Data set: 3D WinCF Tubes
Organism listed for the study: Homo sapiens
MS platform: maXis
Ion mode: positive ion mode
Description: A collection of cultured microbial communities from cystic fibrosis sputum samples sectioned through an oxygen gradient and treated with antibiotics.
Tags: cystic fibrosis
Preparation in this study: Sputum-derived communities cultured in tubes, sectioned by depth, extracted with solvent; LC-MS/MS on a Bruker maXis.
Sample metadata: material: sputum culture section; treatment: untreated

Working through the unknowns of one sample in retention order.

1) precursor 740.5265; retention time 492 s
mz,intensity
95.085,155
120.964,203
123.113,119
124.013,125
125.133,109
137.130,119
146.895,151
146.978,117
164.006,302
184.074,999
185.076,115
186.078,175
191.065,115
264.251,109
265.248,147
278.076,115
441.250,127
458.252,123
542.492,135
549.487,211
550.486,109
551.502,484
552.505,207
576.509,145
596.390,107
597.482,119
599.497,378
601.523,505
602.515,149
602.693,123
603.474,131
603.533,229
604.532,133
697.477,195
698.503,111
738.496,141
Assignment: Tentative composition C41H75NO8P+. A better scan would help confirm this.
Annotated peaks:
- m/z 95.085 C7H11+
- m/z 125.133 C9H17+
- m/z 278.076 C10H17NO6P+
- m/z 542.492 C36H64NO2+ (C5H11O6P lost)
- m/z 549.487 C35H65O4+ (C6H10NO4P lost)
- m/z 551.502 C35H67O4+ (C6H8NO4P lost)
- m/z 602.515 C38H68NO4+ (C3H7O4P lost)
- m/z 603.474 C34H68O6P+ (C7H7NO2 lost)
- m/z 603.533 C39H71O4+ (C2H4NO4P lost)
- m/z 697.477 C39H70O8P+ (C2H5N lost)

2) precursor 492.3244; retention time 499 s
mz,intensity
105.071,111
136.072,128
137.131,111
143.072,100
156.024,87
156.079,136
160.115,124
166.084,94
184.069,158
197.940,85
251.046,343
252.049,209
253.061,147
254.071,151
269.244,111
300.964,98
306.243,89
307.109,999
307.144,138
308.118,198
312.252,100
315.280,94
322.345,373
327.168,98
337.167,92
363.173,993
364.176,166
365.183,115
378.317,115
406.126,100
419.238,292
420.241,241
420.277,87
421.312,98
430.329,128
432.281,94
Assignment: Tentative composition C28H47NO4P+. Another ion of the same compound would help confirm this.
Annotated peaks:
- m/z 105.071 C8H9+
- m/z 137.131 C10H17+
- m/z 156.079 C4H15NO3P+
- m/z 253.061 C12H14O4P+
- m/z 307.109 C16H20O4P+ (C12H27N lost)
- m/z 307.144 C17H24O3P+ (C11H23NO lost)
- m/z 322.345 C22H44N+ (C6H3O4P lost)
- m/z 327.168 C17H28O4P+ (C11H19N lost)
- m/z 363.173 C20H28O4P+ (C8H19N lost)
- m/z 378.317 C27H40N+ (CH7O4P lost)

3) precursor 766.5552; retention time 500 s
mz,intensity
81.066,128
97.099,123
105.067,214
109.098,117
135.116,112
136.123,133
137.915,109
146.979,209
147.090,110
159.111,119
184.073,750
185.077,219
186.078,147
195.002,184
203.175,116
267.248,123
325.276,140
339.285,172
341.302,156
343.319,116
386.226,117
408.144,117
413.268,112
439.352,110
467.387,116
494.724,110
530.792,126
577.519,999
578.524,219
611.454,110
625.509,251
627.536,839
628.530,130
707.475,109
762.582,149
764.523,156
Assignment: Tentative composition C40H81NO10P+. Likely class: Glycerophospholipids.
Annotated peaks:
- m/z 97.099 C7H13+
- m/z 135.116 C10H15+
- m/z 341.302 C21H41O3+
- m/z 343.319 C21H43O3+
- m/z 439.352 C23H52O5P+
- m/z 577.519 C37H69O4+ (C3H12NO6P lost)
- m/z 625.509 C34H74O7P+ (C6H7NO3 lost)

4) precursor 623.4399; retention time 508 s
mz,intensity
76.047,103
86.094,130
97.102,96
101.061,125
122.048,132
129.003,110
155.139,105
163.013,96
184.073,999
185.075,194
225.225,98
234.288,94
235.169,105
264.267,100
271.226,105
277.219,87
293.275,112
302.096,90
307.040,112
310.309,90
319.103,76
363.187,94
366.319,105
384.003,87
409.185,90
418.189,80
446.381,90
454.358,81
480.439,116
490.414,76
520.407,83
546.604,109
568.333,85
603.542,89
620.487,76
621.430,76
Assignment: Tentatively the lipid PC 23:1 (C31H60NO8P, [M+NH4]+). A better scan would help confirm this.
Annotated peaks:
- m/z 97.102 C7H13+
- m/z 235.169 C15H23O2+
- m/z 264.267 C18H34N+
- m/z 271.226 C16H31O3+
- m/z 310.309 C20H40NO+
- m/z 319.103 C12H20N2O6P+
- m/z 363.187 C12H32N2O8P+
- m/z 446.381 C25H52NO5+ (C6H12NO3P lost)
- m/z 480.439 C30H58NO3+ (CH6NO5P lost)

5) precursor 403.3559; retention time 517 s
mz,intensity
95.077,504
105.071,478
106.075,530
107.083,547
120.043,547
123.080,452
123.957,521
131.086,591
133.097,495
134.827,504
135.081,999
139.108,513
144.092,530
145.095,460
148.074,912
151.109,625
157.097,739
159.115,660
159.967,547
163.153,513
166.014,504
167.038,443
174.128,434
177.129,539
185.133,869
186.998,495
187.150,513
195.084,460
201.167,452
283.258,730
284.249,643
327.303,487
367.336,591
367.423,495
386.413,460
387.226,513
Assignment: Tentative composition C27H47O2+. Some main peaks are unassigned, so the spectrum may be mixed.

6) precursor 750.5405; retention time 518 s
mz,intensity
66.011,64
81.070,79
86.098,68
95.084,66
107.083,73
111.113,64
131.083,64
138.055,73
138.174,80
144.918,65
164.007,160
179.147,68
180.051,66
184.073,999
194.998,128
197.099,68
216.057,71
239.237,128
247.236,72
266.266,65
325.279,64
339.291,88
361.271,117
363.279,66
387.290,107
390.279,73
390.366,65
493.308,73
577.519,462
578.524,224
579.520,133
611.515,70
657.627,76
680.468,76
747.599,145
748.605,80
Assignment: Tentative composition C43H77NO7P+. Likely class: Glycerophospholipids.
Annotated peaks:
- m/z 81.070 C6H9+
- m/z 95.084 C7H11+
- m/z 138.055 C7H8NO2+
- m/z 239.237 C16H31O+
- m/z 361.271 C23H37O3+
- m/z 387.290 C25H39O3+
- m/z 390.279 C27H36NO+
- m/z 493.308 C28H46O5P+
- m/z 577.519 C37H69O4+ (C6H8NO3P lost)
- m/z 611.515 C37H72O4P+ (C6H5NO3 lost)
- m/z 680.468 C38H67NO7P+ (C5H10 lost)

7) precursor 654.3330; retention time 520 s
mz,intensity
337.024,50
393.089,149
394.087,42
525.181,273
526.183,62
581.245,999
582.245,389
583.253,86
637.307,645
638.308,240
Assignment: Tentative composition C33H54NO8P2+. This spectrum alone may not be enough to confirm it.
Ranked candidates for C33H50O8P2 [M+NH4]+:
- CC(C)(C)c1ccc(OP2(=O)OCC3(CO2)COP(=O)(Oc2ccc(C(C)(C)C)cc2C(C)(C)C)OC3)c(C(C)(C)C)c1, p=0.25
- other, p=0.75
Annotated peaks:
- m/z 525.181 C25H35O8P2+ (C8H19N lost)
- m/z 581.245 C29H43O8P2+ (C4H11N lost)
- m/z 583.253 C29H45O8P2+ (C4H9N lost)
- m/z 637.307 C33H51O8P2+ (NH3 lost)

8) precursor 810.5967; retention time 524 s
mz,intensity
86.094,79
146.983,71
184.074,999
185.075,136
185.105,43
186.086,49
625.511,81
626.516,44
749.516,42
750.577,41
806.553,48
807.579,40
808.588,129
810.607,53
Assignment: Ion C46H85NO8P+, likely [M+H]+ of C46H84NO8P; structure open. Likely class: Glycerophospholipids.
Annotated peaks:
- m/z 146.983 C4H4O4P+
- m/z 625.511 C34H74O7P+ (C12H11NO lost)
- m/z 626.516 C40H68NO4+ (C6H17O4P lost)
- m/z 750.577 C44H81NO6P+ (C2H4O2 lost)
- m/z 810.607 precursor

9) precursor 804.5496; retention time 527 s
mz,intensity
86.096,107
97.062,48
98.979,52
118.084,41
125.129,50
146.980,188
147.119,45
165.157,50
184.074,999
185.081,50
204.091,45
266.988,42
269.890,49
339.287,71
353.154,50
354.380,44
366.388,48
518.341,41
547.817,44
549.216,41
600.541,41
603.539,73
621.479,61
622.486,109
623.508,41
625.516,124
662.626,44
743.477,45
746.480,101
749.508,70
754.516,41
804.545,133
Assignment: Ion C46H79NO8P+, likely [M+H]+ of C46H78NO8P; structure open.
Annotated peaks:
- m/z 86.096 C5H12N+
- m/z 185.081 C9H13O4+
- m/z 339.287 C21H39O3+
- m/z 353.154 C25H21O2+
- m/z 518.341 C30H49NO4P+
- m/z 749.508 C43H74O8P+ (C3H5N lost)
- m/z 804.545 precursor

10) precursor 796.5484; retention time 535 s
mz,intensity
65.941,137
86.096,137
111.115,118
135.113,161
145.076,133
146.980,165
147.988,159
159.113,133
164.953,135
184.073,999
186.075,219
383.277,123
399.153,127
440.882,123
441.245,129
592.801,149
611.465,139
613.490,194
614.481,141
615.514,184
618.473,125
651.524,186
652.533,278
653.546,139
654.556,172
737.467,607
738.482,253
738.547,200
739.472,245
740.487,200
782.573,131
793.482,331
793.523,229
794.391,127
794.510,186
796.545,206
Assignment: Tentative composition C44H79NO9P+.
Annotated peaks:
- m/z 86.096 C5H12N+
- m/z 111.115 C8H15+
- m/z 147.988 C3H2NO6+
- m/z 383.277 C22H39O5+
- m/z 399.153 C19H28O7P+
- m/z 653.546 C43H73O4+ (CH6NO5P lost)
- m/z 737.467 C41H70O9P+ (C3H9N lost)
- m/z 740.487 C40H71NO9P+ (C4H8 lost)
- m/z 796.545 precursor

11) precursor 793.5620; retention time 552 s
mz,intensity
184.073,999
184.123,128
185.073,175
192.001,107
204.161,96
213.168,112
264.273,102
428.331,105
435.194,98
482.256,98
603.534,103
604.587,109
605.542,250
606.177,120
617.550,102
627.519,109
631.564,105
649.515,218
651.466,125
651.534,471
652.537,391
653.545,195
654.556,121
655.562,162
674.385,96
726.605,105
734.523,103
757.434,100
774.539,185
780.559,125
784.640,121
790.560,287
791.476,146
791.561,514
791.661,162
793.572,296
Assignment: Tentative composition C45H79NO8P+. What was isolated is the M+1 isotope of that ion.

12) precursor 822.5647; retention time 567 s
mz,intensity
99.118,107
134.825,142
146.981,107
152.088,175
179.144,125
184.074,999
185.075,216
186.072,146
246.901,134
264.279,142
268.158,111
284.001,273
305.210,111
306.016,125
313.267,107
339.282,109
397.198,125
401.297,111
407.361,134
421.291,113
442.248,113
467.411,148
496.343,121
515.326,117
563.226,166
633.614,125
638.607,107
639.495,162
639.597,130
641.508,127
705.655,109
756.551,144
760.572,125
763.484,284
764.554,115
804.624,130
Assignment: Tentatively the lipid PC 38:6;O (C46H80NO9P, [M+H]+).
Annotated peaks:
- m/z 99.118 C7H15+
- m/z 179.144 C12H19O+
- m/z 305.210 C19H29O3+
- m/z 407.361 C23H52O3P+
- m/z 421.291 C25H41O5+
- m/z 515.326 C31H48O4P+
- m/z 756.551 C42H79NO8P+ (C4H2O lost)
- m/z 763.484 C43H72O9P+ (C3H9N lost)
- m/z 764.554 C44H79NO7P+ (C2H2O2 lost)

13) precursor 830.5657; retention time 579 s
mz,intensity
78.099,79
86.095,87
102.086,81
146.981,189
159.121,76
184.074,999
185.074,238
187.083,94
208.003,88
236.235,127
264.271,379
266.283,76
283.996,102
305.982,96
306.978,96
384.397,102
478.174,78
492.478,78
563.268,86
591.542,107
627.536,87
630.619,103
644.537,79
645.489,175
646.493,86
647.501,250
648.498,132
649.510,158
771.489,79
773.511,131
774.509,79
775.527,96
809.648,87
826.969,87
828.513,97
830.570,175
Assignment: Tentatively the lipid PC 40:8 (C48H80NO8P, [M+H]+).
Annotated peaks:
- m/z 86.095 C5H12N+
- m/z 236.235 C16H30N+
- m/z 266.283 C18H36N+
- m/z 283.996 C10H7NO7P+
- m/z 492.478 C32H62NO2+
- m/z 627.536 C41H71O4+
- m/z 645.489 C43H65O4+ (C5H16NO4P lost)
- m/z 771.489 C45H72O8P+ (C3H9N lost)
- m/z 773.511 C45H74O8P+ (C3H7N lost)
- m/z 774.509 C44H73NO8P+ (C4H8 lost)
- m/z 775.527 C45H76O8P+ (C3H5N lost)
- m/z 830.570 precursor

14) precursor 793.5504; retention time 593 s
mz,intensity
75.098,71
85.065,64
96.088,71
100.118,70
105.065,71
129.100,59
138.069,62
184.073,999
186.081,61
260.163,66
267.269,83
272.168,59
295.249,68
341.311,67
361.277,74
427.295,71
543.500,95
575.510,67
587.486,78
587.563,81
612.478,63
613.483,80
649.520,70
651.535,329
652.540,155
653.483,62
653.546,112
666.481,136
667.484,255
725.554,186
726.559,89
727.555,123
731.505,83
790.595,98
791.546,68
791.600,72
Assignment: Tentative composition C44H78N2O8P+. A better scan would help confirm this.
Annotated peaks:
- m/z 85.065 C5H9O+
- m/z 105.065 C3H9N2O2+
- m/z 129.100 C6H13N2O+
- m/z 260.163 C16H22NO2+
- m/z 267.269 C18H35O+
- m/z 666.481 C38H69NO6P+ (C6H9NO2 lost)
- m/z 731.505 C42H72N2O6P+ (C2H6O2 lost)

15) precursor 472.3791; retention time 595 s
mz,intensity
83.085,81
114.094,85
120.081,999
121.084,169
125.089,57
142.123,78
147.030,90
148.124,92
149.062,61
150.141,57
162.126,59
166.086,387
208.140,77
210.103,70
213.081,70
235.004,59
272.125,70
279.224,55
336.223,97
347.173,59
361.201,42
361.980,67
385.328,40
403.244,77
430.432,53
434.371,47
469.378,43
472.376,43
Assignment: Tentative composition C30H50NO3+.
Annotated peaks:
- m/z 83.085 C6H11+
- m/z 120.081 C8H10N+
- m/z 142.123 C8H16NO+
- m/z 162.126 C11H16N+
- m/z 166.086 C9H12NO2+
- m/z 472.376 precursor

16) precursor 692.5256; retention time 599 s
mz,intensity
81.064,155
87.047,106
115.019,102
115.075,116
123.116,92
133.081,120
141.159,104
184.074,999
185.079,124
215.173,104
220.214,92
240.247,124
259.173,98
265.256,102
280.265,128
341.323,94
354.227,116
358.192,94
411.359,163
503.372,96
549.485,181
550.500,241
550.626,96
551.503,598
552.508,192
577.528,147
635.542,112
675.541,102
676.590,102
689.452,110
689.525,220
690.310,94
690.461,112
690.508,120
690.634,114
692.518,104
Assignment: Tentative composition C37H75NO8P+.
